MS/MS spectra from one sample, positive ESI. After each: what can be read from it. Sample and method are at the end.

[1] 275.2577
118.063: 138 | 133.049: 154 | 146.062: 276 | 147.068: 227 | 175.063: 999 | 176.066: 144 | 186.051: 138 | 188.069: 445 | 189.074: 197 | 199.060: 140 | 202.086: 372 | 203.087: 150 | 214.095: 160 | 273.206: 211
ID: Ion formula probably C16H35O3+. This ion alone may not settle the call. Some main peaks are unassigned, so the spectrum may be mixed. It comes off at 535 s.

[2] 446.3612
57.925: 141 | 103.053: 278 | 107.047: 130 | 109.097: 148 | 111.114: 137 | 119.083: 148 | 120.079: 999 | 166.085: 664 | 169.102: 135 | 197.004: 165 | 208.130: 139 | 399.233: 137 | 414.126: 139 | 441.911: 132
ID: Ion C28H48NO3+, likely [M+H]+ of C28H47NO3; structure open. Some main peaks are unassigned, so the spectrum may be mixed. It comes off at 590 s.

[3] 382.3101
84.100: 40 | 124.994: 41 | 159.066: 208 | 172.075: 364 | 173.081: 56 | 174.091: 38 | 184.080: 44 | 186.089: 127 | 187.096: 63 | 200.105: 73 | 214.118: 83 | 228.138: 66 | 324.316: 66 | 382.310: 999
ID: Ion formula probably C26H40NO+. It comes off at 526 s.

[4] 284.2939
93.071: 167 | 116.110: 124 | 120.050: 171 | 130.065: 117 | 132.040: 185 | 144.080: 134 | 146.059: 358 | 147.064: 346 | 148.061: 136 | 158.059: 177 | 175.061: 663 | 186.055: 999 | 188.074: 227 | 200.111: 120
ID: Ion formula probably C18H38NO+. This scan alone may not settle the call. Some main peaks are unassigned, so the spectrum may be mixed. It comes off at 554 s.

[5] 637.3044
147.116: 135 "C11H15+" | 260.155: 69 | 264.274: 107 | 283.113: 96 "C21H15O+" | 295.112: 70 "C22H15O+" | 337.027: 348 | 393.085: 458 "C15H23O8P2+" | 394.088: 72 | 525.180: 477 "C25H35O8P2+" | 526.184: 96 | 581.242: 999 "C29H43O8P2+ (C4H8 lost)" | 582.249: 316 | 583.250: 111 | 637.306: 244 "C33H51O8P2+ precursor"
ID: Ion formula probably C33H51O8P2+. It comes off at 519 s.
Candidates for C33H50O8P2 [M+H]+, with the chance of each: 47% CC(C)(C)c1ccc(OP2(=O)OCC3(CO2)COP(=O)(Oc2ccc(C(C)(C)C)cc2C(C)(C)C)OC3)c(C(C)(C)C)c1 | 53% none of these

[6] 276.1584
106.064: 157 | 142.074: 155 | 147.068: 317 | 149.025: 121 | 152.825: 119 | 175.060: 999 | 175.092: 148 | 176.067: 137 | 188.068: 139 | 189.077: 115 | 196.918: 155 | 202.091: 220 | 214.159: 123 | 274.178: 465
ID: Ion C16H22NO3+, likely [M+H]+ of C16H21NO3; structure open. Some main peaks are unassigned, so the spectrum may be mixed. It comes off at 515 s.

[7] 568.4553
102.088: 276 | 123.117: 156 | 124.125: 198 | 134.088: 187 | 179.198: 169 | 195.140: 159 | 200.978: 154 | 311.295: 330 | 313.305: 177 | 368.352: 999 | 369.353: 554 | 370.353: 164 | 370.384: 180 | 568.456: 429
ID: Ion formula probably C33H62NO6+. This scan alone may not settle the call. It comes off at 509 s.

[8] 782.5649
146.981: 229 | 183.988: 80 | 184.074: 999 "C5H15NO4P+" | 185.077: 101 | 404.259: 268 | 405.264: 149 "C24H37O5+" | 441.230: 70 | 604.611: 71 | 646.609: 79 | 722.542: 79 | 723.494: 74 "C41H72O8P+ (C3H9N lost)" | 725.517: 94 "C41H74O8P+ (C3H7N lost)" | 779.559: 76 | 782.573: 137 "C44H81NO8P+ precursor"
ID: Ion C44H81NO8P+, likely [M+H]+ of C44H80NO8P; structure open. Class: Glycerophospholipids. It comes off at 541 s.

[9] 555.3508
169.042: 115 | 187.058: 125 "C6H12NaO5+" | 211.130: 551 "C10H20NaO3+" | 211.162: 75 | 212.135: 89 | 239.163: 183 | 357.188: 570 | 358.193: 84 | 385.220: 96 | 409.291: 848 "C22H42NaO5+" | 409.342: 86 | 410.291: 274 | 411.292: 135 | 555.350: 999 "C28H52NaO9+ precursor"
ID: [M+Na]+ of C28H52O9; a weak lead is CCCCCCCCCC(CC(=O)O)OC(=O)CC(CCCCCCC)OC1OC(C)C(O)C(O)C1O or something close to it. Class: Fatty Acyls. It comes off at 486 s.
Candidates for C28H52O9 [M+Na]+, with the chance of each: 40% CCCCCCCCCC(CC(=O)O)OC(=O)CC(CCCCCCC)OC1OC(C)C(O)C(O)C1O | 15% CCCCCCCCCC(CC(=O)OC(CCCCCCC)CC(=O)O)OC1OC(C)C(O)C(O)C1O | 45% none of these

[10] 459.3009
142.980: 79 | 147.114: 92 | 159.021: 79 "C6H8O3P+" | 159.041: 105 | 213.008: 81 | 215.087: 103 "C17H11+" | 217.101: 90 "C17H13+" | 235.052: 825 "C12H12O3P+" | 236.054: 218 | 236.108: 81 | 291.114: 999 "C16H20O3P+" | 292.117: 187 | 347.176: 647 "C20H28O3P+" | 348.182: 143
ID: Ion C28H44O3P+, likely [M+H]+ of C28H43O3P; structure open. Class: Benzene and substituted derivatives. This scan alone may not settle the call. It comes off at 591 s.
Candidates for C28H43O3P [M+H]+, with the chance of each: 40% bis(2,4-ditert-butylphenyl) hydrogen phosphite, CC(C)(C)c1ccc(OP(O)Oc2ccc(C(C)(C)C)cc2C(C)(C)C)c(C(C)(C)C)c1 | 3% bis(3,5-ditert-butylphenyl) hydrogen phosphite, CC(C)(C)c1cc(OP(O)Oc2cc(C(C)(C)C)cc(C(C)(C)C)c2)cc(C(C)(C)C)c1 | 3% bis(3,4-ditert-butylphenyl) hydrogen phosphite, CC(C)(C)c1ccc(OP(O)Oc2ccc(C(C)(C)C)c(C(C)(C)C)c2)cc1C(C)(C)C | 54% none of these

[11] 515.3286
102.095: 68 | 197.036: 78 "C9H10O3P+" | 215.047: 97 "C9H12O4P+" | 227.840: 67 | 249.136: 73 | 291.080: 400 "C15H16O4P+" | 291.114: 100 "C16H20O3P+" | 292.079: 68 | 347.142: 640 "C19H24O4P+" | 348.141: 136 | 403.202: 999 "C23H32O4P+" | 404.210: 262 | 459.269: 326 "C27H40O4P+ (C4H8 lost)" | 515.332: 83 "C31H48O4P+ precursor"
ID: Ion C31H48O4P+, likely [M+H]+ of C31H47O4P; structure open. It comes off at 573 s.
Candidates for C31H47O4P [M+H]+, with the chance of each: 6% CC(=O)CP(=O)(Oc1ccc(C(C)(C)C)cc1C(C)(C)C)Oc1ccc(C(C)(C)C)cc1C(C)(C)C (in silico) | 6% CC(C)(C)c1cc2c(c(C(C)(C)C)c1)OP(=O)(O)Oc1c(cc(C(C)(C)C)cc1C(C)(C)C)CCC2 | 88% none of these

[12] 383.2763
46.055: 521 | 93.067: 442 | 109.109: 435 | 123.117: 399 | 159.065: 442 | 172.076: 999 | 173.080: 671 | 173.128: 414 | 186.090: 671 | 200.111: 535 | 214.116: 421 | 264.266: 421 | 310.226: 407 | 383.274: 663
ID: Fragments with one fitting formula: 123.117 C9H15+. It comes off at 525 s.

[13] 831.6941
87.043: 95 "C4H7O2+" | 159.884: 85 | 184.072: 999 | 186.084: 84 | 193.195: 86 "C14H25+" | 233.178: 87 | 256.967: 79 | 260.162: 147 | 532.607: 70 | 625.523: 69 | 690.651: 170 "C41H89NO4P+" | 829.047: 78 | 829.655: 98 | 831.697: 97 "C47H96N2O7P+ precursor"
ID: Tentatively the lipid SM 42:0;O4 (C47H97N2O8P, [M+H-H2O]+). It comes off at 572 s.

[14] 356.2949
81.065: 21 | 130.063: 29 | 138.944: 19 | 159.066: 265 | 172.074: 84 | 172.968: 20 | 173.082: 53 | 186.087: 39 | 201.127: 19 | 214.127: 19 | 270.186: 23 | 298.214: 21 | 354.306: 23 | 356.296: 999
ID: Ion formula probably C24H38NO+. This scan alone may not settle the call. It comes off at 520 s.

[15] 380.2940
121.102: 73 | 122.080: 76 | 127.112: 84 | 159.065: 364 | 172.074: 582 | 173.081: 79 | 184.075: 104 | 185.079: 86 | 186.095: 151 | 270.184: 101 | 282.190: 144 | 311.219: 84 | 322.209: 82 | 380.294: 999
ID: Ion formula probably C26H38NO+. This scan alone may not settle the call. It comes off at 495 s.

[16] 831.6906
125.063: 98 | 184.073: 999 "C5H15NO4P+" | 185.080: 95 "C9H13O4+" | 186.073: 107 | 187.066: 97 | 260.964: 111 | 264.272: 97 | 432.038: 104 | 471.245: 118 | 475.280: 120 | 520.270: 97 | 689.626: 116 | 782.567: 95 | 831.693: 95 "C47H96N2O7P+ precursor"
ID: Ion formula probably C47H96N2O7P+. This scan alone may not settle the call. It comes off at 478 s.

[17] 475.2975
143.023: 69 | 219.074: 68 | 227.792: 71 | 251.047: 999 "C12H12O4P+" | 252.051: 151 | 267.072: 70 | 269.057: 90 | 278.085: 71 | 307.108: 739 "C16H20O4P+" | 308.113: 138 | 363.132: 67 | 363.169: 491 "C20H28O4P+" | 364.175: 151 | 420.250: 80
ID: Ion C28H44O4P+, likely [M+H]+ of C28H43O4P; structure open. This scan alone may not settle the call. It comes off at 492 s.
Candidates for C28H43O4P [M+H]+, with the chance of each: 15% bis(4-tert-butylphenyl) 2-ethylhexyl phosphate, CCCCC(CC)COP(=O)(Oc1ccc(C(C)(C)C)cc1)Oc1ccc(C(C)(C)C)cc1 | 13% CC(C)(C)CC(C)(C)c1ccc(OP(=O)(O)Oc2ccc(C(C)(C)CC(C)(C)C)cc2)cc1 | 4% bis(2,4-ditert-butylphenyl) hydrogen phosphate, CC(C)(C)c1ccc(OP(=O)(O)Oc2ccc(C(C)(C)C)cc2C(C)(C)C)c(C(C)(C)C)c1 | 68% none of these

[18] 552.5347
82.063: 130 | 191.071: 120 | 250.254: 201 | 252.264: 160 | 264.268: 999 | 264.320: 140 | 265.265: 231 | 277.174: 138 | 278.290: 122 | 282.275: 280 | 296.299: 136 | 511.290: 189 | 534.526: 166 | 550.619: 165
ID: Ion C35H70NO3+, likely [M+H]+ of C35H69NO3; structure open. Some main peaks are unassigned, so the spectrum may be mixed. It comes off at 552 s.

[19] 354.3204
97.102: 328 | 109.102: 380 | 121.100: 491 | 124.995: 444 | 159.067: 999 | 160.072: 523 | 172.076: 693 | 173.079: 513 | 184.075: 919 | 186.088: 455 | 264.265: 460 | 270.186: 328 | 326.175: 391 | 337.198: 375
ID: Fragments with one fitting formula: 109.102 C8H13+, 97.102 C7H13+. It comes off at 518 s.

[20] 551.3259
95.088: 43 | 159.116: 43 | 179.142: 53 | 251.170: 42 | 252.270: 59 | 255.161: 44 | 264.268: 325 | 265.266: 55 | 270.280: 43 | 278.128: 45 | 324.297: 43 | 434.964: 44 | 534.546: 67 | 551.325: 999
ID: No annotation. It comes off at 584 s.

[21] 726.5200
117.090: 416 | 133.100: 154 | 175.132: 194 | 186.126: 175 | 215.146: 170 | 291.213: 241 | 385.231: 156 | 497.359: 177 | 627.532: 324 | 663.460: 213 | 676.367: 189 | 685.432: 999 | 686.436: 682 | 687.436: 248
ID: Ion formula probably C39H78KNO6P+. This ion alone may not settle the call. It comes off at 559 s.

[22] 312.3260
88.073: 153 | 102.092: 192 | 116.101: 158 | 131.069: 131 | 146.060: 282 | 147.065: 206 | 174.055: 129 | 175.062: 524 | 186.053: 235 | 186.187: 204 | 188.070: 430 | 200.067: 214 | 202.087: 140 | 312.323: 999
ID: Ion formula probably C20H42NO+. This scan alone may not settle the call. Some main peaks are unassigned, so the spectrum may be mixed. It comes off at 592 s.

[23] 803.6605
149.140: 106 | 150.137: 117 | 165.117: 94 | 180.136: 88 | 184.073: 999 "C5H15NO4P+" | 184.101: 126 | 339.278: 89 | 532.204: 86 | 661.603: 142 | 662.621: 129 "C39H85NO4P+" | 684.497: 89 | 689.647: 89 | 714.569: 104 | 801.687: 107
ID: Ion formula probably C45H92N2O7P+. It comes off at 527 s.

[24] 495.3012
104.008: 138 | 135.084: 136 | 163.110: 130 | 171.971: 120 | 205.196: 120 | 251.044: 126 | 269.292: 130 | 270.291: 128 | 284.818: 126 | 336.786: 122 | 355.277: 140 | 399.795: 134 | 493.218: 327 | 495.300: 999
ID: Ion formula probably C29H45NaO3P+. This ion alone may not settle the call. Some main peaks are unassigned, so the spectrum may be mixed. It comes off at 586 s.

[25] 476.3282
147.115: 45 | 159.021: 25 | 223.156: 20 | 235.051: 290 "C12H12O3P+" | 236.055: 80 | 291.115: 569 "C16H20O3P+" | 292.116: 124 | 347.177: 999 "C20H28O3P+" | 348.180: 268 | 403.239: 189 "C24H36O3P+ (C4H11N lost)" | 404.241: 38 | 405.248: 27 | 459.301: 32
ID: Tentatively bis(2,4-ditert-butylphenyl) hydrogen phosphite, CC(C)(C)c1ccc(OP(O)Oc2ccc(C(C)(C)C)cc2C(C)(C)C)c(C(C)(C)C)c1 (C28H43O3P, [M+NH4]+). Class: Benzene and substituted derivatives. It comes off at 592 s.
Candidates for C28H43O3P [M+NH4]+, with the chance of each: 57% bis(2,4-ditert-butylphenyl) hydrogen phosphite, CC(C)(C)c1ccc(OP(O)Oc2ccc(C(C)(C)C)cc2C(C)(C)C)c(C(C)(C)C)c1 | 43% none of these

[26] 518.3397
159.019: 27 | 235.051: 290 "C12H12O3P+" | 236.054: 34 | 291.114: 605 "C16H20O3P+" | 292.118: 71 | 347.177: 999 "C20H28O3P+" | 348.179: 276 | 349.182: 20 | 403.240: 171 "C24H36O3P+" | 404.242: 49 | 459.304: 25 | 460.301: 23 | 481.284: 159 | 515.350: 23
ID: Ion C30H49NO4P+, likely [M+NH4]+ of C30H45O4P; structure open. It comes off at 592 s.
Candidates for C30H45O4P [M+NH4]+, with the chance of each: 20% CC(=O)OP(Oc1ccc(C(C)(C)C)cc1C(C)(C)C)Oc1ccc(C(C)(C)C)cc1C(C)(C)C (in silico) | 80% none of these

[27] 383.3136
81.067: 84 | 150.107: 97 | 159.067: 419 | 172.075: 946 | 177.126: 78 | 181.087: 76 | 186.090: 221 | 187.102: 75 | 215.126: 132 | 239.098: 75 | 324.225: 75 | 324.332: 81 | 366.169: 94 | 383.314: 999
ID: Ion formula probably C26H40NO+. What was isolated is the M+1 isotope of that ion. It comes off at 529 s.

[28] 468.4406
84.080: 163 "C5H10N+" | 102.089: 411 | 103.112: 100 "C6H15O+" | 128.108: 114 "C7H14NO+" | 311.294: 717 "C20H39O2+" | 312.300: 259 | 328.325: 143 | 368.352: 999 "C23H46NO2+" | 368.396: 156 | 369.354: 258 | 464.434: 118 | 465.346: 146 | 466.359: 221 | 468.441: 282 "C29H58NO3+ precursor"
ID: Ion formula probably C29H58NO3+. It comes off at 508 s.
Candidates for C29H57NO3 [M+H]+, with the chance of each: 19% CCCCCCCCCCCCCCCCCC(=O)OCCN1C(C)(C)CC(O)CC1(C)C | 81% none of these

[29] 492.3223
139.115: 124 | 184.071: 98 "C7H10N3O3+" | 251.045: 412 | 252.045: 169 | 307.109: 853 "C18H15N2O3+" | 308.115: 344 | 319.012: 105 | 325.121: 134 | 363.170: 999 "C22H23N2O3+" | 364.176: 239 | 419.232: 158 "C26H31N2O3+ (C4H11N lost)" | 420.235: 103 | 421.227: 109 | 441.223: 100
ID: Ion formula probably C30H42N3O3+. This scan alone may not settle the call. It comes off at 495 s.

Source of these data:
Study organism: Homo sapiens
Acquired on: maXis
Preparation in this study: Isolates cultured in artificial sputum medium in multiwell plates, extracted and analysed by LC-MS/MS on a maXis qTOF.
Medium: artificial sputum medium
Material: culture
Project: CF Strains ASM Media
Accession: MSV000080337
